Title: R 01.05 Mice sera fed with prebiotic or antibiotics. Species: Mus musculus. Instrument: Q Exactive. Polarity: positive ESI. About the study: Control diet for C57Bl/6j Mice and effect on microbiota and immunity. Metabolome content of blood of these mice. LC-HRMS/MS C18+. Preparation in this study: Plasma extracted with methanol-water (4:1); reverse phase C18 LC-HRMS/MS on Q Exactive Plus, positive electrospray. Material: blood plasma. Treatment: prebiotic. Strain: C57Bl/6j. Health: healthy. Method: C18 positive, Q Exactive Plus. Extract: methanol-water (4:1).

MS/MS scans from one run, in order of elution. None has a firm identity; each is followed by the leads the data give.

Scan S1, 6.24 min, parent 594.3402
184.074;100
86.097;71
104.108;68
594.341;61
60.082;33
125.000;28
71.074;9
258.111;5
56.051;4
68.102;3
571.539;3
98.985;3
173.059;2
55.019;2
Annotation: Ranked ion formulas (unconfirmed): C28H53NO10P+ (score 0.63, explains 89%); C33H49NNaO7+ (score 0.33, explains 89%). If right, neutral C28H52NO10P, [M+H]+. Under C28H53NO10P+: assigned ions: 258.111 C8H21NO6P+, 184.074 C5H15NO4P+, 125.000 C2H6O4P+, 104.108 C5H14NO+, 86.097 C5H12N+, 60.082 C3H10N+, 56.051 C3H6N+.

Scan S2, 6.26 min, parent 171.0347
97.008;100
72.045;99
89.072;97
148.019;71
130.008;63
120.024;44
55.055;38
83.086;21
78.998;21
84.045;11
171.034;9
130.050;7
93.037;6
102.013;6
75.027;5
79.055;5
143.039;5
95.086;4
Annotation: Low-mass fragments fit 84.045 C4H6NO+, 79.055 C6H7+, 55.055 C4H7+.

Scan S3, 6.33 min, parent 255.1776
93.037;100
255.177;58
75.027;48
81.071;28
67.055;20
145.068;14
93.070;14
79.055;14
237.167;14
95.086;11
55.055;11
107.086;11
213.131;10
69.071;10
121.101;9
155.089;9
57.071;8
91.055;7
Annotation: Neutral losses: H2O to 237.167. Ranked ion formulas (unconfirmed): C15H27OS+ (score 0.66, explains 80%). Under C15H27OS+: fragments: 213.131 C12H21OS+, 155.089 C9H15S+, 145.068 C7H13OS+, 121.101 C9H13+, 107.086 C8H11+, 95.086 C7H11+, 93.070 C7H9+, 93.037 C3H9OS+, 91.055 C7H7+, 81.071 C6H9+, 79.055 C6H7+, 75.027 C3H7S+, 69.071 C5H9+, 67.055 C5H7+, 57.071 C4H9+, 55.055 C4H7+.

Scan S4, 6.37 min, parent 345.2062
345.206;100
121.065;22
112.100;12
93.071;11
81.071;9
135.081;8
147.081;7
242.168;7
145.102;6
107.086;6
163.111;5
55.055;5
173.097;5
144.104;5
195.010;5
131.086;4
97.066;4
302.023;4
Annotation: Likely formula C21H28O4 ([M+H]+, ion C21H29O4+). Likely class: Steroids and steroid derivatives. Estimated probability 0.81.
Candidates, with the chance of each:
  Formebolone, CC12C=C(C=O)C(=O)C=C1CCC1C2C(O)CC2(C)C1CCC2(C)O as [M+H]+ 0.12
  CC12C=CC(=O)C=C1CCC1C2CCC2(C)C1CCC2(O)C(=O)CO as [M+H]+ 0.10
  Hydrocortisone, CC12CCC(=O)C=C1CCC1C2C(O)CC2(C)C1CCC2(O)C(=O)CO as [M+H-H2O]+ 0.09
  CC12C=CC(=O)C=C1CCC1C2C(O)CC2(C)C(C(O)C=O)CCC12 as [M+H]+ 0.05
  CC(O)C1(O)C(=O)CC2C3CCC4=CC(=O)C=CC4(C)C3CCC21C as [M+H]+ 0.05
  other 0.59
Peak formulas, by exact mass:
  m/z 345.206 C21H29O4+ precursor
  m/z 242.168 C17H22O+•
  m/z 173.097 C12H13O+
  m/z 147.081 C10H11O+
  m/z 145.102 C11H13+
  m/z 135.081 C9H11O+
  m/z 131.086 C10H11+
  m/z 121.065 C8H9O+
  m/z 107.086 C8H11+
  m/z 97.066 C6H9O+
  m/z 93.071 C7H9+
  m/z 81.071 C6H9+
  m/z 55.055 C4H7+

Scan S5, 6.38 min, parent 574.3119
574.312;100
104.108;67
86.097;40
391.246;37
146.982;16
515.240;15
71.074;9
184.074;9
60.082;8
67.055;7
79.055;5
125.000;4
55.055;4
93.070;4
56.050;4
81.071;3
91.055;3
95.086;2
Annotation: A weak lead: LPC 18:2;O2, C26H50NO9P, [M+Na]+. Estimated probability 0.77.
Peak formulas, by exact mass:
  m/z 574.312 C26H50NNaO9P+ precursor
  m/z 515.240 C23H41NaO9P+ (C3H9N lost)
  m/z 391.246 C21H36NaO5+
  m/z 146.982 C2H5NaO4P+
  m/z 104.108 C5H14NO+
  m/z 93.070 C7H9+
  m/z 86.097 C5H12N+
  m/z 81.071 C6H9+
  m/z 79.055 C6H7+
  m/z 67.055 C5H7+
  m/z 60.082 C3H10N+
  m/z 56.050 C3H6N+
  m/z 55.055 C4H7+

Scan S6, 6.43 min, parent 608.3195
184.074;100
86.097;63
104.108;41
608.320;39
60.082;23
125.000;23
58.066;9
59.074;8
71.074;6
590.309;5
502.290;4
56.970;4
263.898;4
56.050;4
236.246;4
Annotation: Ion formula probably C28H51NO11P+. Another ion of the same compound would help confirm this. Estimated probability 0.61.
Peak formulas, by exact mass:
  m/z 608.320 C28H51NO11P+ precursor
  m/z 184.074 C5H15NO4P+
  m/z 125.000 C2H6O4P+
  m/z 104.108 C5H14NO+
  m/z 86.097 C5H12N+
  m/z 60.082 C3H10N+
  m/z 58.066 C3H8N+

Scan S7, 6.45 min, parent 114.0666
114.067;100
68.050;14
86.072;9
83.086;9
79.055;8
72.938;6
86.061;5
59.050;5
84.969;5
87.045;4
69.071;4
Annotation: Composition C4H8N3O+; not identified further.

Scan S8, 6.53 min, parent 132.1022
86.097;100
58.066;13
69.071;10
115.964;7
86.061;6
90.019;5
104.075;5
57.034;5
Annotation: [M+H]+ of C6H13NO2; a weak lead is Isoleucine, CCC(C)C(N)C(=O)O or something close to it. Likely class: Carboxylic acids and derivatives. Estimated probability 0.51.
Candidates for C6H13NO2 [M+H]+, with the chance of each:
  Isoleucine, CCC(C)C(N)C(=O)O 0.51
  Leucine, CC(C)CC(N)C(=O)O 0.09
  Norleucine, CCCCC(N)C(=O)O 0.03
  other 0.37
Peak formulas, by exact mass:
  m/z 86.097 C5H12N+ (CH2O2 lost)
  m/z 86.061 C4H8NO+ (C2H6O lost)
  m/z 69.071 C5H9+ (CH5NO2 lost)
  m/z 58.066 C3H8N+ (C3H6O2 lost)
  m/z 57.034 C3H5O+ (C3H9NO lost)

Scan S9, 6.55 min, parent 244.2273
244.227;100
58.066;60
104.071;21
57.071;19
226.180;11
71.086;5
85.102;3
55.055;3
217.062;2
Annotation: Likely formula C14H29NO2 ([M+H]+, ion C14H30NO2+). Likely class: Carboxylic acids and derivatives. Estimated probability 0.81.
Candidates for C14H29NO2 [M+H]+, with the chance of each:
  carboxymethyl-decyl-dimethylazanium, CCCCCCCCCC[N+](C)(C)CC(=O)[O-] 0.17
  CCCCCCCCC(C)NC(CC)C(=O)O (in silico) 0.03
  other 0.80
Peak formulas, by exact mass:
  m/z 244.227 C14H30NO2+ precursor
  m/z 104.071 C4H10NO2+
  m/z 85.102 C6H13+
  m/z 71.086 C5H11+
  m/z 58.066 C3H8N+
  m/z 57.071 C4H9+
  m/z 55.055 C4H7+

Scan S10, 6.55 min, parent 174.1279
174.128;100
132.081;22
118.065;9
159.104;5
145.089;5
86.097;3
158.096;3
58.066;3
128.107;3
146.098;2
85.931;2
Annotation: [M+H]+ of C12H15N, probably 2,2,4-Trimethyl-1,2-dihydroquinoline, CC1=CC(C)(C)Nc2ccccc21. Estimated probability 0.79.
Candidates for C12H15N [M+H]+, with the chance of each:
  2,2,4-Trimethyl-1,2-dihydroquinoline, CC1=CC(C)(C)Nc2ccccc21 0.79
  other 0.21
Peak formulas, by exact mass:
  m/z 174.128 C12H16N+ precursor
  m/z 159.104 C11H13N+•
  m/z 158.096 C11H12N+ (CH4 lost)
  m/z 146.098 C10H12N+ (C2H4 lost)
  m/z 145.089 C10H11N+•
  m/z 132.081 C9H10N+ (C3H6 lost)
  m/z 118.065 C8H8N+ (C4H8 lost)
  m/z 86.097 C5H12N+ (C7H4 lost)
  m/z 58.066 C3H8N+

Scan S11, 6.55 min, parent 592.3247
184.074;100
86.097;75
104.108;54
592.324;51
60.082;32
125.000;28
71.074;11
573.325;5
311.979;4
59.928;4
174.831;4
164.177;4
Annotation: Ranked ion formulas (unconfirmed): C28H51NO10P+ (score 0.60, explains 80%); C33H47NNaO7+ (score 0.40, explains 80%). If right, neutral C28H50NO10P, [M+H]+. Under C28H51NO10P+: fragments: 184.074 C5H15NO4P+, 125.000 C2H6O4P+, 104.108 C5H14NO+, 86.097 C5H12N+, 60.082 C3H10N+.

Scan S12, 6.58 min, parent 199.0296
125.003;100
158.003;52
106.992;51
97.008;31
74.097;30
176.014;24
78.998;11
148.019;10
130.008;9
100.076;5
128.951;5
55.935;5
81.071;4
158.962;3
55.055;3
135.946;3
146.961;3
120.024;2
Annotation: No confident match or formula.

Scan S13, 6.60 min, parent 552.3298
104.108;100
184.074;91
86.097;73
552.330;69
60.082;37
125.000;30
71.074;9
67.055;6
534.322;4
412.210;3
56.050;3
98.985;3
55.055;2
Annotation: A weak lead: LPC 18:2;O2, C26H50NO9P, [M+H]+. Estimated probability 0.90.
Peak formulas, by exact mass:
  m/z 552.330 C26H51NO9P+ precursor
  m/z 184.074 C5H15NO4P+
  m/z 125.000 C2H6O4P+
  m/z 104.108 C5H14NO+
  m/z 86.097 C5H12N+
  m/z 67.055 C5H7+
  m/z 60.082 C3H10N+

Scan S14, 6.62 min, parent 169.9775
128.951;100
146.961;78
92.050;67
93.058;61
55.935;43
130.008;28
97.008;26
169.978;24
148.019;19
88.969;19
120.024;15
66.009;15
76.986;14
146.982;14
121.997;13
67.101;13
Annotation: Reads as inorganic or metal-containing ion. Estimated probability 0.80.

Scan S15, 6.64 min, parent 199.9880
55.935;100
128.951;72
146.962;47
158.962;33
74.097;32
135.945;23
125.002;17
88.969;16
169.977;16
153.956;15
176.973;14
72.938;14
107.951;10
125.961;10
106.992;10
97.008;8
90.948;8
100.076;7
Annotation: Reads as inorganic or metal-containing ion. Estimated probability 0.80.
